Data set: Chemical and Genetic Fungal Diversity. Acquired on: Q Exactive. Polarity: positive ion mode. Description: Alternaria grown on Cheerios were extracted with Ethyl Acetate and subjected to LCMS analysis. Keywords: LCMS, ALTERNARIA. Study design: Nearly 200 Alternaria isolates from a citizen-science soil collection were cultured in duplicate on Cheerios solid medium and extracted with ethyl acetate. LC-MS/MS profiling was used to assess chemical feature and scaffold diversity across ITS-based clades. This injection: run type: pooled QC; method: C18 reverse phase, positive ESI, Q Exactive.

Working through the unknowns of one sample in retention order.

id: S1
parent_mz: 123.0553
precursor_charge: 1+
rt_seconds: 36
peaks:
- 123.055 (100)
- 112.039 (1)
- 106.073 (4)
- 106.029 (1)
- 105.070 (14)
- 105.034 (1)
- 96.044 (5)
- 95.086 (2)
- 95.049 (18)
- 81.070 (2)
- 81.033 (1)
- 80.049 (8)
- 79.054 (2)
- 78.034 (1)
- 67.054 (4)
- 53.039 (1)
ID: Composition C6H7N2O+; not identified further.

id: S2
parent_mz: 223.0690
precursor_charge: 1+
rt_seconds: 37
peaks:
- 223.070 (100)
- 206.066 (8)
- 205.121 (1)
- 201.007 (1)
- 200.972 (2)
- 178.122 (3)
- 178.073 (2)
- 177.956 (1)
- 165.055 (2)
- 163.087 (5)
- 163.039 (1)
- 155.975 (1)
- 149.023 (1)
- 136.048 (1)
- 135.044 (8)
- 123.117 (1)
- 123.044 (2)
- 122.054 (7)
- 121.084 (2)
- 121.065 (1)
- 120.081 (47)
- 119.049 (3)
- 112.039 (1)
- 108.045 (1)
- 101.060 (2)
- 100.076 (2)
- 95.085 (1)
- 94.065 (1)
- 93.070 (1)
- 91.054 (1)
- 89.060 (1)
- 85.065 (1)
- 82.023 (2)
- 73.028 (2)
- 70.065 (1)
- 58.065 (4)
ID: Ion C8H12N2NaO4+, likely [M+Na]+ of C8H12N2O4; structure open. Another ion of the same compound would help confirm this. Estimated probability 0.71.
Annotated peaks: 223.070 C8H12N2NaO4+ precursor | 206.066 C8H11N2NaO3+• | 135.044 C8H7O2+ | 123.044 C7H7O2+ | 120.081 C8H10N+ | 119.049 C8H7O+ | 101.060 C5H9O2+ | 58.065 C3H8N+

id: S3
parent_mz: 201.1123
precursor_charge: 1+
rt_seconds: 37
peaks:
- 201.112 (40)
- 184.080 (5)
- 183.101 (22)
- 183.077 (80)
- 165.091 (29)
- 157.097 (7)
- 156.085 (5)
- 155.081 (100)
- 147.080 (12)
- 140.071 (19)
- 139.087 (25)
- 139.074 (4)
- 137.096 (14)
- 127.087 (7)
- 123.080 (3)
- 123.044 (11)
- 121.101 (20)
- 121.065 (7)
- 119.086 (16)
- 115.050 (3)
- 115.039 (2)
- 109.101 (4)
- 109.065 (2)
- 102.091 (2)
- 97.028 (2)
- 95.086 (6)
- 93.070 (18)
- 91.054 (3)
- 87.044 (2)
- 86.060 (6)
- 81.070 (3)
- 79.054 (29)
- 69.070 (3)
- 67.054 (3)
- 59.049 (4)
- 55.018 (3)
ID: Ion C10H17O4+, likely [M+H]+ of C10H16O4; structure open. Some main peaks are unassigned, so the spectrum may be mixed.

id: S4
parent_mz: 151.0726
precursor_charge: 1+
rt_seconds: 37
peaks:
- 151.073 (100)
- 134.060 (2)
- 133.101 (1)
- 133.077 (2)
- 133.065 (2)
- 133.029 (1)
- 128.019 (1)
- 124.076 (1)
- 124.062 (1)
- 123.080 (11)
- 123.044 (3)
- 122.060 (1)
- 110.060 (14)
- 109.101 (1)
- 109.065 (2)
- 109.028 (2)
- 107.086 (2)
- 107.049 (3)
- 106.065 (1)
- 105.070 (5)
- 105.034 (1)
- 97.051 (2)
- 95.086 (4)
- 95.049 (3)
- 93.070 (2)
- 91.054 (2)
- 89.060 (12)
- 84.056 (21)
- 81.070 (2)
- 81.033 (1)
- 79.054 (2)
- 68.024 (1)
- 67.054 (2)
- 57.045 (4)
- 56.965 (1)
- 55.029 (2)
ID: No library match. No formula scored well. Small ions: 110.060 C6H8NO+, 109.065 C7H9O+, 107.049 C7H7O+, 97.051 C3H5N4+, 95.086 C7H11+, 95.049 C6H7O+, 89.060 C4H9O2+, 84.056 C3H6N3+, 81.070 C6H9+, 81.033 C5H5O+, 79.054 C6H7+, 68.024 C2H2N3+, 67.054 C5H7+, 57.045 C2H5N2+. Possible markers: 89.060 (polyethylene glycol unit).

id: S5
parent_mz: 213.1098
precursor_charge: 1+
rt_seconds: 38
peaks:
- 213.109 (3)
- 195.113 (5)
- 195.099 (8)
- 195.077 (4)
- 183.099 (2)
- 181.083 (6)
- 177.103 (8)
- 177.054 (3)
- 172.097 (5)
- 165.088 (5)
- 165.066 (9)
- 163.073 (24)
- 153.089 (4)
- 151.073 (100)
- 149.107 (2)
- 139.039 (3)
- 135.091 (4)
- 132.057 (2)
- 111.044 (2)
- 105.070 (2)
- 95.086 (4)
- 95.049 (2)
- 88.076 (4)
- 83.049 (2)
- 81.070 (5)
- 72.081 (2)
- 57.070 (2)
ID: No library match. No formula scored well. Small ions: 172.097 C8H14NO3+.

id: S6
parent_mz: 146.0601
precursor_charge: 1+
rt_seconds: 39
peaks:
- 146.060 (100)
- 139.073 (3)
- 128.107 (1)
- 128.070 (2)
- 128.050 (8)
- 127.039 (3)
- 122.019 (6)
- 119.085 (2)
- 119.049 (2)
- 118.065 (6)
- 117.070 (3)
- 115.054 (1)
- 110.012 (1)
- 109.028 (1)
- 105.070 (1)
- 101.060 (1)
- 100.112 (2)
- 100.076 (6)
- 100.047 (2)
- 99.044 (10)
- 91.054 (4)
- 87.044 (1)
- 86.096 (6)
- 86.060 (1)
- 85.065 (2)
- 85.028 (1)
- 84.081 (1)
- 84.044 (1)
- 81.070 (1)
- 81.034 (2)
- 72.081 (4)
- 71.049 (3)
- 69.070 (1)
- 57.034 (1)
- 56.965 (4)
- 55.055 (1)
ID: Composition C9H8NO+; not identified further.

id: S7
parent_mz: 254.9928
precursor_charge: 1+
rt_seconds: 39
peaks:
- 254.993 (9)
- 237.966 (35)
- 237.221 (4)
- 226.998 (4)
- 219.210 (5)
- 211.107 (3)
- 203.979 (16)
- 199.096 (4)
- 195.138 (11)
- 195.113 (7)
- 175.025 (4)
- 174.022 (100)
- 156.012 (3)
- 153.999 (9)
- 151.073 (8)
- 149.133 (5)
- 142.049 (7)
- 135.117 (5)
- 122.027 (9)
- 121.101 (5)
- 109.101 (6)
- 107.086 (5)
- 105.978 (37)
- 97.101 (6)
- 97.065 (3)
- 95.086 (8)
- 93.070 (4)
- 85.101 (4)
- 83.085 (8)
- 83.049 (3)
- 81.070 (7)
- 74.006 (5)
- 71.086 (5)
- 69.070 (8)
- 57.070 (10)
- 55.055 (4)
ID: Ion C6H11N2O3S3+, likely [M+H]+ of C6H10N2O3S3; structure open. Estimated probability 0.73.
Structure candidates for C6H10N2O3S3 [M+H]+, most likely first: NC1CSSSCC(C(=O)O)NC1=O (in silico): 11% | none of these: 89%
Annotated peaks: 254.993 C6H11N2O3S3+ precursor | 237.966 C6H8NO3S3+ | 203.979 C6H6NO3S2+ | 174.022 C6H8NO3S+ | 153.999 C3H8NO2S2+ | 122.027 C3H8NO2S+ | 105.978 C2H4NS2+ | 83.085 C6H11+ | 81.070 C6H9+ | 74.006 C2H4NS+ | 71.086 C5H11+ | 69.070 C5H9+ | 57.070 C4H9+

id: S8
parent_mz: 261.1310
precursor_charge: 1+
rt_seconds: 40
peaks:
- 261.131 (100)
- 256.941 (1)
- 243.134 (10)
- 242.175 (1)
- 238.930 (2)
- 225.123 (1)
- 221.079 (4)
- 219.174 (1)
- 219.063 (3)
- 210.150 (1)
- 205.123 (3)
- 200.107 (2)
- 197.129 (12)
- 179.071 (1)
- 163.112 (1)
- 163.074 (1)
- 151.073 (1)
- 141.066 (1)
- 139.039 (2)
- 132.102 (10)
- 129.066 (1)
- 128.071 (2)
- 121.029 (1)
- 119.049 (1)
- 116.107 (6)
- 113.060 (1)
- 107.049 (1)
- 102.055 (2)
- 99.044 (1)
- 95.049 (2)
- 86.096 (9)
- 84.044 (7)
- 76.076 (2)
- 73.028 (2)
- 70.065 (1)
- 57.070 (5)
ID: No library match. No formula scored well. Small ions: 163.112 C11H15O+, 141.066 C6H9N2O2+, 132.102 C6H14NO2+, 129.066 C5H9N2O2+, 128.071 C6H10NO2+, 116.107 C6H14NO+, 107.049 C7H7O+, 102.055 C4H8NO2+, 95.049 C6H7O+, 86.096 C5H12N+, 84.044 C4H6NO+, 76.076 C3H10NO+, 70.065 C4H8N+, 57.070 C4H9+. Possible markers: 86.096 (leucine or isoleucine immonium), 84.044 (glutamate or glutamine fragment).

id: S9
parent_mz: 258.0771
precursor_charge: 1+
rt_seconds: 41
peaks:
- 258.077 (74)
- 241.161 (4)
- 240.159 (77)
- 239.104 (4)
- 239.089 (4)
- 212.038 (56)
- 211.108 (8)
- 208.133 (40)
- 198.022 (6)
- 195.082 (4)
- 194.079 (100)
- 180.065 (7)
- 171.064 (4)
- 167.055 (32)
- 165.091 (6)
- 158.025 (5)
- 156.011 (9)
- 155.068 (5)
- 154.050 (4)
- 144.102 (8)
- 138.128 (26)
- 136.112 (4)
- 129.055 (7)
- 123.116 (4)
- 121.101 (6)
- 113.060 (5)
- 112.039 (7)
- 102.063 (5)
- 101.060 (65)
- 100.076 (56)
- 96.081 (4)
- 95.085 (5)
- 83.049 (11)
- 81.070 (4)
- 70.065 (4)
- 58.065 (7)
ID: Best ion formula, uncertain: C9H17NNaO4S+. Estimated probability 0.77.
Annotated peaks: 258.077 C9H17NNaO4S+ precursor | 194.079 C8H13NNaO3+ | 158.025 C4H9NNaO2S+ | 156.011 C6H6NO2S+ | 155.068 C6H12NaO3+ | 144.102 C7H14NO2+ | 138.128 C9H16N+ | 129.055 C6H9O3+ | 121.101 C9H13+ | 113.060 C6H9O2+ | 112.039 C5H6NO2+ | 101.060 C5H9O2+ | 100.076 C5H10NO+ | 95.085 C7H11+ | 83.049 C5H7O+ | 81.070 C6H9+ | 70.065 C4H8N+ | 58.065 C3H8N+

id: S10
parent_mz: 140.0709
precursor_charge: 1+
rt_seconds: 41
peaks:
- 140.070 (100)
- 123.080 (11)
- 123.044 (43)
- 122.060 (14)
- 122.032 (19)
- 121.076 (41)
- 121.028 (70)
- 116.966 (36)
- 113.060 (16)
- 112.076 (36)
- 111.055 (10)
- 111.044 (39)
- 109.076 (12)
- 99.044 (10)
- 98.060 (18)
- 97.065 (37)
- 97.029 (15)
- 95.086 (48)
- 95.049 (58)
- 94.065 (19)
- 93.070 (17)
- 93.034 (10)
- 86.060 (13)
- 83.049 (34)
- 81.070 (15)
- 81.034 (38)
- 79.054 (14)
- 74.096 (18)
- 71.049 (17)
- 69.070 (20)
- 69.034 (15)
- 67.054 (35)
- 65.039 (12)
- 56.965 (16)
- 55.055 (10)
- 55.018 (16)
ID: Composition C7H10NO2+; not identified further. This scan alone may not settle the call. Estimated probability 0.90.
Annotated peaks: 140.070 C7H10NO2+ precursor | 123.044 C7H7O2+ | 122.060 C7H8NO+ | 113.060 C6H9O2+ | 112.076 C6H10NO+ | 111.044 C6H7O2+ | 99.044 C5H7O2+ | 98.060 C5H8NO+ | 97.065 C6H9O+ | 97.029 C5H5O2+ | 95.049 C6H7O+ | 94.065 C6H8N+ | 93.034 C6H5O+ | 86.060 C4H8NO+ | 83.049 C5H7O+ | 81.070 C6H9+ | 81.034 C5H5O+ | 79.054 C6H7+ | 71.049 C4H7O+ | 69.070 C5H9+ | 69.034 C4H5O+ | 67.054 C5H7+ | 65.039 C5H5+ | 55.055 C4H7+ | 55.018 C3H3O+

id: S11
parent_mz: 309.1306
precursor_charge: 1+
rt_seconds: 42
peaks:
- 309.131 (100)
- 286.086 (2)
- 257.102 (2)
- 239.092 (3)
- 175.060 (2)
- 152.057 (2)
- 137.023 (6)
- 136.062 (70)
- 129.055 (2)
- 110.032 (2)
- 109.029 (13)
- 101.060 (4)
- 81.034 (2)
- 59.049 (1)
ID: Best ion formula, uncertain: C12H17N6O4+. Another ion of the same compound would help confirm this. Estimated probability 0.70.
Annotated peaks: 309.131 C12H17N6O4+ precursor | 137.023 C7H5O3+ | 136.062 C5H6N5+ | 109.029 C6H5O2+ | 101.060 C5H9O2+

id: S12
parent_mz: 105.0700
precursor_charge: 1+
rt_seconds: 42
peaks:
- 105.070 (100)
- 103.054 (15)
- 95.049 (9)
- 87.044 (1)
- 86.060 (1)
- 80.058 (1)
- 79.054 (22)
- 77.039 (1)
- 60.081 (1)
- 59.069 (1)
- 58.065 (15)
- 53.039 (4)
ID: Composition C8H9+; not identified further.

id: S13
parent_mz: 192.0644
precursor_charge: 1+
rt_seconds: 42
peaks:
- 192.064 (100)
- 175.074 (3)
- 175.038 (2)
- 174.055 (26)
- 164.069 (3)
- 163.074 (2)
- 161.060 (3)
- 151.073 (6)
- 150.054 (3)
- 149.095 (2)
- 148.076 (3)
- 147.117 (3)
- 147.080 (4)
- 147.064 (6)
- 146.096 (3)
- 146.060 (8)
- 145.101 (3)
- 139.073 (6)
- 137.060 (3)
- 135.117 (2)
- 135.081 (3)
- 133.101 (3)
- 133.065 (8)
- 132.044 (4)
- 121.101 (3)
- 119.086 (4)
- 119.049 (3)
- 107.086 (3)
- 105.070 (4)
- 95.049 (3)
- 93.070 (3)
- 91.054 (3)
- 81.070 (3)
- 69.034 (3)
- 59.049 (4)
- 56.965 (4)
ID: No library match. No formula scored well. Losses from the precursor: H2O to 174.055, C2H2O to 150.054, CH2O2 to 146.060, C2H4O2 to 132.044. Small ions: 137.060 C8H9O2+, 105.070 C8H9+, 95.049 C6H7O+, 93.070 C7H9+, 91.054 C7H7+, 81.070 C6H9+, 69.034 C4H5O+, 59.049 C3H7O+.

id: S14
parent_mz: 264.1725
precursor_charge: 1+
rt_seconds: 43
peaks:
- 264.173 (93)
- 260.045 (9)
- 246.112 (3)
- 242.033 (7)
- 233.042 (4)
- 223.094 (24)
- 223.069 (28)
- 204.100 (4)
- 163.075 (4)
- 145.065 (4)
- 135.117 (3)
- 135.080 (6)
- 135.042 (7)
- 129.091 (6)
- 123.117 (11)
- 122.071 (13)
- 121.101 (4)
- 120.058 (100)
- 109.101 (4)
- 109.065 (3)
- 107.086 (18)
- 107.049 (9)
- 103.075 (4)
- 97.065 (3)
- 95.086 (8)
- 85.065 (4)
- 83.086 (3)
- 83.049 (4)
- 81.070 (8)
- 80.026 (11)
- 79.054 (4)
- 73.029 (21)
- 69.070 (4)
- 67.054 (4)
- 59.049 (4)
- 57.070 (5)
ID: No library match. Candidate ion formulas, none certain: C12H27NO3P+, score 0.15. Small ions: 135.080 C9H11O+, 129.091 C7H13O2+, 123.117 C9H15+, 122.071 C6H8N3+, 107.086 C8H11+, 107.049 C7H7O+, 95.086 C7H11+, 81.070 C6H9+, 73.029 C3H5O2+, 57.070 C4H9+.

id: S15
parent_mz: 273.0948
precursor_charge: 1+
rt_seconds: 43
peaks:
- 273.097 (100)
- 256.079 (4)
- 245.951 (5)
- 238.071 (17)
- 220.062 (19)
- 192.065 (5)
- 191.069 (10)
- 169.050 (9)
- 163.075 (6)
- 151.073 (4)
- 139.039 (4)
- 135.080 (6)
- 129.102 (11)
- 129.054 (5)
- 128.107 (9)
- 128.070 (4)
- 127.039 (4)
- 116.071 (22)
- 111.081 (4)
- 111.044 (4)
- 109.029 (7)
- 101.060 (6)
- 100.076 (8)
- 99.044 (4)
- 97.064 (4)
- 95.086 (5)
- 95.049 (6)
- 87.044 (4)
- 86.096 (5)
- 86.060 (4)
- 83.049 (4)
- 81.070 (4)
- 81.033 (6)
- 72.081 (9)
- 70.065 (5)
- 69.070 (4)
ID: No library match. No formula scored well. Small ions: 139.039 C7H7O3+, 135.080 C9H11O+, 129.054 C6H9O3+, 128.070 C6H10NO2+, 127.039 C6H7O3+, 116.071 C5H10NO2+, 111.081 C7H11O+, 111.044 C6H7O2+, 109.029 C6H5O2+, 101.060 C5H9O2+, 100.076 C5H10NO+, 99.044 C5H7O2+, 97.064 C6H9O+, 95.086 C7H11+, 95.049 C6H7O+, 87.044 C4H7O2+, 86.096 C5H12N+, 86.060 C4H8NO+, 83.049 C5H7O+, 81.070 C6H9+, 81.033 C5H5O+, 72.081 C4H10N+, 70.065 C4H8N+, 69.070 C5H9+. Possible markers: 86.096 (leucine or isoleucine immonium), 70.065 (proline immonium).

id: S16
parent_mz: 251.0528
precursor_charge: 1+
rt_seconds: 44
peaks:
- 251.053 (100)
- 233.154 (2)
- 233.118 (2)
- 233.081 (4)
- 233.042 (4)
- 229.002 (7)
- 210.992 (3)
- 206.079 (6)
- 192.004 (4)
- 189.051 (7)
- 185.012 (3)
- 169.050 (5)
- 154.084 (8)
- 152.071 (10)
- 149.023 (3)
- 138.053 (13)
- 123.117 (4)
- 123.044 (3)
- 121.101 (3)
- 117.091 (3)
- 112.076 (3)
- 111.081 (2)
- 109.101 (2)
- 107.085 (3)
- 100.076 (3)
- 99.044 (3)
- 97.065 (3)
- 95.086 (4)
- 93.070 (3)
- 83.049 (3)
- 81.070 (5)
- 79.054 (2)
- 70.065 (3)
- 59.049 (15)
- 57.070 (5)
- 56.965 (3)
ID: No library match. No formula scored well. Losses from the precursor: H2O to 233.042. Small ions: 169.050 C8H9O4+, 123.044 C7H7O2+, 111.081 C7H11O+, 100.076 C5H10NO+, 99.044 C5H7O2+, 97.065 C6H9O+, 95.086 C7H11+, 93.070 C7H9+, 83.049 C5H7O+, 81.070 C6H9+, 79.054 C6H7+, 70.065 C4H8N+, 59.049 C3H7O+, 57.070 C4H9+. Possible markers: 70.065 (proline immonium).
